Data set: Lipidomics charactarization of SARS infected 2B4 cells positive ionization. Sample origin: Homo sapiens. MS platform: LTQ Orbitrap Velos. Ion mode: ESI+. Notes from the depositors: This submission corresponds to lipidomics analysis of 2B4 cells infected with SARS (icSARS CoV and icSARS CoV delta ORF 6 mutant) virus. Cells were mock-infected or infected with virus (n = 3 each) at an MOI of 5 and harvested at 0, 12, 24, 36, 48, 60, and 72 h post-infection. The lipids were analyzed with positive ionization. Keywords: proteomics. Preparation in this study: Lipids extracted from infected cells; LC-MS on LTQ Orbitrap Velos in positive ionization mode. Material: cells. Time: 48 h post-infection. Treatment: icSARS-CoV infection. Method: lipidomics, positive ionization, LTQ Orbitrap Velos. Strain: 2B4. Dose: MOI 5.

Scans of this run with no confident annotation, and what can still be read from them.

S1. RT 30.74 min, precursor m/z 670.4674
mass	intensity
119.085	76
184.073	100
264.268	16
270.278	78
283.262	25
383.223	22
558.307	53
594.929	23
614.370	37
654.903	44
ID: Fragments with one fitting formula: 119.085 C9H11+. Tentative formulas, best first: C40H64NO7+ (52% of fragment height).

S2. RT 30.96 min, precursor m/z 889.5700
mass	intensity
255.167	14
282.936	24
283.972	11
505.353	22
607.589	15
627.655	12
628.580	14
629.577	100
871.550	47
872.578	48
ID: Tentatively the lipid PI 36:1 (C45H85O13P, [M+Na]+). The selected precursor is its M+2 isotope peak. (p = 0.60)

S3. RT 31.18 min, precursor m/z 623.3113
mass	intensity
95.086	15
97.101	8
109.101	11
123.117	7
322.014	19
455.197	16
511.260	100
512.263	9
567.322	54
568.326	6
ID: Fragments with one fitting formula: 123.117 C9H15+, 109.101 C8H13+, 97.101 C7H13+, 95.086 C7H11+.

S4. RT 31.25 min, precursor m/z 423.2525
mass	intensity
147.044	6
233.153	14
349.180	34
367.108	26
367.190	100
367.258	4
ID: Precursor loses C4H8 to 367.190. Tentative formulas, best first: C27H35O4+ (80% of fragment height). If C27H35O4+: peaks explained: 367.190 C23H27O4+, 349.180 C23H25O3+, 233.153 C15H21O2+, 147.044 C9H7O2+.

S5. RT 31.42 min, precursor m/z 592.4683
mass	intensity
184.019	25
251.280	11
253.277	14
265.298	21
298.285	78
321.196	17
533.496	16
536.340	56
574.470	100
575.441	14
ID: Composition C32H67NO6P+; not identified further. This scan alone may not settle the call.

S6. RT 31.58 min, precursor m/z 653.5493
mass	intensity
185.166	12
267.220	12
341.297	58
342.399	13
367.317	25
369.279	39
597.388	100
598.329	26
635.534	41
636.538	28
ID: Composition C43H73O4+; not identified further. This scan alone may not settle the call. Much of the strong signal is not assigned to this ion.

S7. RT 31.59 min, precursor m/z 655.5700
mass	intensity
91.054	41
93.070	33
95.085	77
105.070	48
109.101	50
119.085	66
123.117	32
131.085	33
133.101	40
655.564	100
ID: Fragments with one fitting formula: 133.101 C10H13+, 131.085 C10H11+, 123.117 C9H15+, 119.085 C9H11+, 109.101 C8H13+, 105.070 C8H9+, 95.085 C7H11+, 93.070 C7H9+, 91.054 C7H7+. Often a marker: 91.054 (benzyl or tropylium); isomers are possible.

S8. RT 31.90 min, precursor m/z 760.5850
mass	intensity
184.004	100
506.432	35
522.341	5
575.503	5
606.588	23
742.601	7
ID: Tentative composition C42H83NO8P+.

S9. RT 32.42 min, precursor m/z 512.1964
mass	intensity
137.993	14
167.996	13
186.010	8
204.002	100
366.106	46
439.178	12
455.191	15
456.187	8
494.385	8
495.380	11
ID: Composition C20H34NO14+; not identified further. This scan alone may not settle the call. Much of the strong signal is not assigned to this ion.

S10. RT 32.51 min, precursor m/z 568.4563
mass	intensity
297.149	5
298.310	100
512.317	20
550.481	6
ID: Tentative formulas, best first: C33H62NO6+ (53% of fragment height).

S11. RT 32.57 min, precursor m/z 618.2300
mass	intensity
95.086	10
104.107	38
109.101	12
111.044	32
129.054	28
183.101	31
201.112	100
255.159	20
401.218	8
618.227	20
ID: Fragments with one fitting formula: 129.054 C6H9O3+, 111.044 C6H7O2+, 109.101 C8H13+, 104.107 C5H14NO+, 95.086 C7H11+. Often a marker: 104.107 (choline); isomers are possible.

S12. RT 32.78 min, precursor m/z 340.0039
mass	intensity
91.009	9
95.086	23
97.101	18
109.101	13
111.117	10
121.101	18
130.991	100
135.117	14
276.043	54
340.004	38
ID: Fragments with one fitting formula: 135.117 C10H15+, 121.101 C9H13+, 111.117 C8H15+, 109.101 C8H13+, 97.101 C7H13+, 95.086 C7H11+.

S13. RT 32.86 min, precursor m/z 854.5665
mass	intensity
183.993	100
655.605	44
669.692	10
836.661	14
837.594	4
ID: Tentative composition C50H81NO8P+. This scan alone may not settle the call.

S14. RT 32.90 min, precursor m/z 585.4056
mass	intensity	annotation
417.218	18	C24H34O4P+ (C12H24 lost)
473.281	100	C28H42O4P+ (C8H16 lost)
529.343	27	C32H50O4P+ (C4H8 lost)
ID: Tentative composition C36H58O4P+. (p = 0.60)

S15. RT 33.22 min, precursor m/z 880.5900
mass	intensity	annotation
184.009	100	C3H6NO8+
556.615	16
568.427	6
681.708	7
695.810	6
793.529	6
862.549	16
863.711	5
ID: Tentative composition C45H87NO13P+. (p = 0.56)

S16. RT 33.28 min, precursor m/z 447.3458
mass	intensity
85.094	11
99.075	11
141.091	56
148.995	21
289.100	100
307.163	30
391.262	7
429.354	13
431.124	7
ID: Tentative composition C28H47O4+. Much of the strong signal is not assigned to this ion.

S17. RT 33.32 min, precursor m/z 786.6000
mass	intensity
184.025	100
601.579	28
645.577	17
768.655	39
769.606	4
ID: Tentative composition C44H85NO8P+.

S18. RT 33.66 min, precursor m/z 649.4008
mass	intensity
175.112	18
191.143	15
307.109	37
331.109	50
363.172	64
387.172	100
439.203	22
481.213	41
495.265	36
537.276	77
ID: Tentative formulas, best first: C40H58O5P+ (93% of fragment height).

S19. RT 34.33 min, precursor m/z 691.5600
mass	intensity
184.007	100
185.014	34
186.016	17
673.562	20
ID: Tentative formulas, best first: C39H80O7P+ (69% of fragment height).

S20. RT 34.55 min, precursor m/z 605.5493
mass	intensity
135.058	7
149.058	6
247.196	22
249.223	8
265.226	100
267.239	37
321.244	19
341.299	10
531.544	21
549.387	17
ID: Composition C39H73O4+; not identified further. This scan alone may not settle the call. Much of the strong signal is not assigned to this ion.

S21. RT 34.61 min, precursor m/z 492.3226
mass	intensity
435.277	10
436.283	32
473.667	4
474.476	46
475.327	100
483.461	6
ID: Tentative composition C28H47NO4P+. This ion alone may not settle the call. Much of the strong signal is not assigned to this ion.

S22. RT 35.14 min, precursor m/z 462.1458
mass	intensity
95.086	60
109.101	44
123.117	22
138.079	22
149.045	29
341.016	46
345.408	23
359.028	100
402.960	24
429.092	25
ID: Fragments with one fitting formula: 123.117 C9H15+, 109.101 C8H13+, 95.086 C7H11+.

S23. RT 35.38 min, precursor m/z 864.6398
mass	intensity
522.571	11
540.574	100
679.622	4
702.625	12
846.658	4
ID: Composition C46H90NO13+; not identified further. This scan alone may not settle the call.

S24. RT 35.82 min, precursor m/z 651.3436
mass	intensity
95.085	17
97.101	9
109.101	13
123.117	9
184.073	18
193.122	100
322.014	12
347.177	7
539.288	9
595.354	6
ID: Fragments with one fitting formula: 123.117 C9H15+, 109.101 C8H13+, 97.101 C7H13+, 95.085 C7H11+.

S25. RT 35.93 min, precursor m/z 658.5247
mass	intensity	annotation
93.070	8	C7H9+
95.086	27	C7H11+
109.101	14	C8H13+
184.074	9
227.200	10	C14H27O2+
270.280	16	C17H36NO+
371.283	8
483.368	19	C28H51O6+ (C9H21NO2 lost)
497.383	100	C29H53O6+ (C8H19NO2 lost)
658.519	11	C37H72NO8+ precursor
ID: Tentative composition C37H72NO8+. (p = 0.58)

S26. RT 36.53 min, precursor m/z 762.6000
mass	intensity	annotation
184.026	45
577.570	86
621.520	100	C35H74O6P+ (C7H11NO2 lost)
703.509	9
744.571	5
ID: Tentatively the lipid PC 34:0 (C42H84NO8P, [M+H]+). This scan alone may not settle the call. (p = 0.67)

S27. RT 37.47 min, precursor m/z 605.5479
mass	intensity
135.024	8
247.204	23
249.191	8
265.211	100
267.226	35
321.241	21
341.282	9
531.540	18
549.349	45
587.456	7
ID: Composition C39H73O4+; not identified further. This scan alone may not settle the call.

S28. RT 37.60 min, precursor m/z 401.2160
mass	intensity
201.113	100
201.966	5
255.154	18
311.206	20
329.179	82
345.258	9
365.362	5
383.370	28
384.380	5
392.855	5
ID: Tentative composition C20H33O8+. Much of the strong signal is not assigned to this ion.

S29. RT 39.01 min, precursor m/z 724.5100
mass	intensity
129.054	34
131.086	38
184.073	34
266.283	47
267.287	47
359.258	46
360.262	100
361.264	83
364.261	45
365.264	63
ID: Fragments with one fitting formula: 131.086 C10H11+, 129.054 C6H9O3+.

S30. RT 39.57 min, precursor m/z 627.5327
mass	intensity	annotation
269.192	6
339.288	10	C21H39O3+
340.313	12	C25H40+•
341.304	100	C21H41O3+
571.421	21
ID: Likely formula C41H72O5 ([M+H-H2O]+, ion C41H71O4+). This scan alone may not settle the call. (p = 0.83)
